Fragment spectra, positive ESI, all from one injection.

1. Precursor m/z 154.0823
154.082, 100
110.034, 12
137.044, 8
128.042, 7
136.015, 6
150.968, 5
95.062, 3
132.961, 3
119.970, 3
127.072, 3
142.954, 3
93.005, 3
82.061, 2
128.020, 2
Precursor loses HCN to 127.072. Low-mass fragments fit 110.034 C4H4N3O+. No formula scored well. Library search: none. tR 0.5 min.

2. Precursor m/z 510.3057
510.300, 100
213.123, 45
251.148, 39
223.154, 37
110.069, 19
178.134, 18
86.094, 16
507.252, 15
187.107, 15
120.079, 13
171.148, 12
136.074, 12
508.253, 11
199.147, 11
Ion formula probably C23H40N7O6+. A better scan would help confirm this. Confidence 0.71. tR 2.4 min.
Peak assignments: 136.074: C6H8N4+•; 171.148: C9H19N2O+; 187.107: C8H15N2O3+; 199.147: C15H19+; 213.123: C10H17N2O3+; 223.154: C11H19N4O+; 510.300: precursor

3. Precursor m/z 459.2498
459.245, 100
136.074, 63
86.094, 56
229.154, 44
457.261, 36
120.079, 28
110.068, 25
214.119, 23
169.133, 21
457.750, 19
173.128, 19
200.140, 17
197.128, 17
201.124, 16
Low-mass fragments fit 169.133 C9H17N2O+, 120.079 C8H10N+. Often a marker: 120.079 (phenylalanine immonium); isomers are possible. No formula scored well. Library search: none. tR 3.0 min.

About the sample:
Organism: Mus musculus
Instrument: maXis
Preparation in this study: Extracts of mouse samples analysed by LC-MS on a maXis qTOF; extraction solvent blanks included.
Run details: model: MUP-uPA; genotype: Iga knockout
Data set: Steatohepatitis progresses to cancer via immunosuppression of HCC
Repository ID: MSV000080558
